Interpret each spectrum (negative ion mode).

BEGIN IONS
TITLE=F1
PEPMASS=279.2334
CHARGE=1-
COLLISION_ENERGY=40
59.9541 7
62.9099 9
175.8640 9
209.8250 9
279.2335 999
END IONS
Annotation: Ion formula probably C18H31O2-. RT 11.3 min.

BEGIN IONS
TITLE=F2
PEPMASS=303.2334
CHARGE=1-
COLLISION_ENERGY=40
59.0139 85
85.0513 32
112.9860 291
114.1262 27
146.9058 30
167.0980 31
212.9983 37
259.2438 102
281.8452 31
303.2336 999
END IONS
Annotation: Mass differences fit CO2 to 259.2438. Composition C20H31O2-; not identified further. RT 11.5 min.

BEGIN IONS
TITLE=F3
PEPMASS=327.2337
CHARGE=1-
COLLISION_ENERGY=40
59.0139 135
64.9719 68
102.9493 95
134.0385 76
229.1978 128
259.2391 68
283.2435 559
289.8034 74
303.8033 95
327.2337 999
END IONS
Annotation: Mass differences fit CO2 to 283.2435. Ion formula probably C22H31O2-. This scan alone may not settle the call. (p = 0.72). RT 11.3 min.

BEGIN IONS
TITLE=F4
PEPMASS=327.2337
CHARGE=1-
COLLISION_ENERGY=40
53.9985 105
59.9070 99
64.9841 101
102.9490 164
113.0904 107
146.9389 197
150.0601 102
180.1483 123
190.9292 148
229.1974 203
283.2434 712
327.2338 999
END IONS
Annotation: Mass differences fit CO2 to 283.2434. Ion C22H31O2-, likely [M-H]- of C22H32O2; structure open. RT 11.4 min.

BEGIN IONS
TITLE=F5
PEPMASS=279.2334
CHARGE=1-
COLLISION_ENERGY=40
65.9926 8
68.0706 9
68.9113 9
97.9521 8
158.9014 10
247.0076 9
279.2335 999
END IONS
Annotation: Ion formula probably C18H31O2-. RT 11.4 min.

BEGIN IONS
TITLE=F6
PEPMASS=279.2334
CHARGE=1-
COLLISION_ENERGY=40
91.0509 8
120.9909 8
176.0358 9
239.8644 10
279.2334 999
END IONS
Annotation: Ion formula probably C18H31O2-. RT 11.5 min.

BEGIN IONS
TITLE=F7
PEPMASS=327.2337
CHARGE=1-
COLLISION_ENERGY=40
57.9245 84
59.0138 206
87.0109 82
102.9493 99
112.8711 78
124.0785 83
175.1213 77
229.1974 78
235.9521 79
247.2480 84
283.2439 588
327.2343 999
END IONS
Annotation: Mass differences fit CO2 to 283.2439. A weak lead: FA 22:6, C22H32O2, [M-H]-. This scan alone may not settle the call. (p = 0.65). RT 11.6 min.

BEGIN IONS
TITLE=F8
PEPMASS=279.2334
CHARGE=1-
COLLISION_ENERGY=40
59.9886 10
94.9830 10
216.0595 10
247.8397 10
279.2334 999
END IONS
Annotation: Ion formula probably C18H31O2-. RT 11.5 min.

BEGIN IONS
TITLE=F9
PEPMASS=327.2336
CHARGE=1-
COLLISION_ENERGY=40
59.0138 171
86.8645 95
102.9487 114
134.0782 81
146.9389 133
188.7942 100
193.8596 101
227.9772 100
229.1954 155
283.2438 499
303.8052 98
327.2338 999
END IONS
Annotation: Mass differences fit CO2 to 283.2438. Peaks explained: 283.2438 C21H31-, 59.0138 C2H3O2-. Ion C22H31O2-, likely [M-H]- of C22H32O2; structure open. RT 11.5 min.

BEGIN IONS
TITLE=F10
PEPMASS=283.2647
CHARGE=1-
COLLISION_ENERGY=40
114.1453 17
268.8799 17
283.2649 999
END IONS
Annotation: Composition C18H35O2-; not identified further. May be an in-source fragment. RT 11.4 min.

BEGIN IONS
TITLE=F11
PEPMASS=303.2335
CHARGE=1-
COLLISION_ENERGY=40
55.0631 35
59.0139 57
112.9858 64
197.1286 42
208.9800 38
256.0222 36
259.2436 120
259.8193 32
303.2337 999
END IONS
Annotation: Mass differences fit CO2 to 259.2436. Fragment formulas: 259.2436 C19H31-, 59.0139 C2H3O2-. Ion C20H31O2-, likely [M-H]- of C20H32O2; structure open. RT 11.2 min.

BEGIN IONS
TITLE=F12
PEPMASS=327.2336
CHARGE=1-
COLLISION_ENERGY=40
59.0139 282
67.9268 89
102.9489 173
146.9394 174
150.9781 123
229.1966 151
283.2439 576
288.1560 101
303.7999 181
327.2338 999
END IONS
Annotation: Mass differences fit CO2 to 283.2439. Ion formula probably C22H31O2-. This scan alone may not settle the call. (p = 0.72). RT 11.4 min.

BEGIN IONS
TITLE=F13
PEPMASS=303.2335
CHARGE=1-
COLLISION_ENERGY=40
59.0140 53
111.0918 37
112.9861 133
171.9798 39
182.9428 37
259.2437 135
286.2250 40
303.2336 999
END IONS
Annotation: Mass differences fit CO2 to 259.2437. Ion C20H31O2-, likely [M-H]- of C20H32O2; structure open. RT 11.4 min.

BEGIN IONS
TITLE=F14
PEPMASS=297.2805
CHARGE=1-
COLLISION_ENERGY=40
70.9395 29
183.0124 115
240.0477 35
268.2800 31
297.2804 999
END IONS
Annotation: Ion formula probably C19H37O2-. RT 11.3 min.

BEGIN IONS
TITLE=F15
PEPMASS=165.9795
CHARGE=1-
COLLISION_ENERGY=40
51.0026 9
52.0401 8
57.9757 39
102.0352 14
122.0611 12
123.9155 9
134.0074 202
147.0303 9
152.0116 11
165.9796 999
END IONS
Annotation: Fragment formulas: 134.0074 C7H4NS-, 102.0352 C7H4N-, 57.9757 CNS-. Tentatively 2-Mercaptobenzothiazole, Sc1nc2ccccc2s1 (C7H5NS2, [M-H]-). (p = 0.54). RT 11.4 min.
Structure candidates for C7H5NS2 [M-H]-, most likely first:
  2-Mercaptobenzothiazole, Sc1nc2ccccc2s1: 0.54
  something else: 0.46

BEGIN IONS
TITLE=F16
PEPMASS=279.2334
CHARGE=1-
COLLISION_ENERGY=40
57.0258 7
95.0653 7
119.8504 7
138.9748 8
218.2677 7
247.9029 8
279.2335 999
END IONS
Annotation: Ion formula probably C18H31O2-. RT 11.2 min.

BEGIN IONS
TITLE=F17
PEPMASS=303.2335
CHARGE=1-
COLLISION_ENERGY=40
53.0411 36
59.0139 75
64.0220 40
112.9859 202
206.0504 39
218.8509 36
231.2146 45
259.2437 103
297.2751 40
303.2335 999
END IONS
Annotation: Mass differences fit CO2 to 259.2437. Ion formula probably C20H31O2-. RT 11.5 min.

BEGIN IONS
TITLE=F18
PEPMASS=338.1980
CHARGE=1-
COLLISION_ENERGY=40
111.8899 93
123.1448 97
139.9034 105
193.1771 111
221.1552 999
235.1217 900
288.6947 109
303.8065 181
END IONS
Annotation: Composition C18H28NO5-; not identified further. This scan alone may not settle the call. (p = 0.90). RT 11.4 min.

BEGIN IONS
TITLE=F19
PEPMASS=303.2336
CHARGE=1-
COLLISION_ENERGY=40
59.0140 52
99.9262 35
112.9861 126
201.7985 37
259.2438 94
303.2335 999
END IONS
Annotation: Mass differences fit CO2 to 259.2438. Composition C20H31O2-; not identified further. RT 11.3 min.

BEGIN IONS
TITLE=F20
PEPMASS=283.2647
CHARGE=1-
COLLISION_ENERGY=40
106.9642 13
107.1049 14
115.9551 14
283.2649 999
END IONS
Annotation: Ion formula probably C18H35O2-. RT 11.3 min.

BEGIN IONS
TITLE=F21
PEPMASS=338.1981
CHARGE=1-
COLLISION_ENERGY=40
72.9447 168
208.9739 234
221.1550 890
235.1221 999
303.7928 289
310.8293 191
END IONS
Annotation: Composition C18H28NO5-; not identified further. This scan alone may not settle the call. (p = 0.90). RT 11.3 min.

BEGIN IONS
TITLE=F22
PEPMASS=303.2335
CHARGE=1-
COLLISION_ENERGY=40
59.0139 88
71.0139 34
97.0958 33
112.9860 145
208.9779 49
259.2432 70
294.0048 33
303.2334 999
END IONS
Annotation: Mass differences fit CO2 to 259.2432. Assigned ions: 259.2432 C19H31-, 71.0139 C3H3O2-, 59.0139 C2H3O2-. Composition C20H31O2-; not identified further. RT 11.4 min.

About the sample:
Sample origin: Homo sapiens
Mass spectrometer: Thermo Q Exactive HF-X Orbitrap
Sample metadata: material: monocytes (cultured cells); treatment: untreated control; method: reversed phase C18, negative mode; sample source: Cultured cells; chromatography: Reversed phase; ACQUITY UPLC BEH C18 (100 x 2.1mm,1.7um)
Project: Lactate activates trained immunity by fueling the tricarboxylic acid cycle and regulating histone lactylation
Accession: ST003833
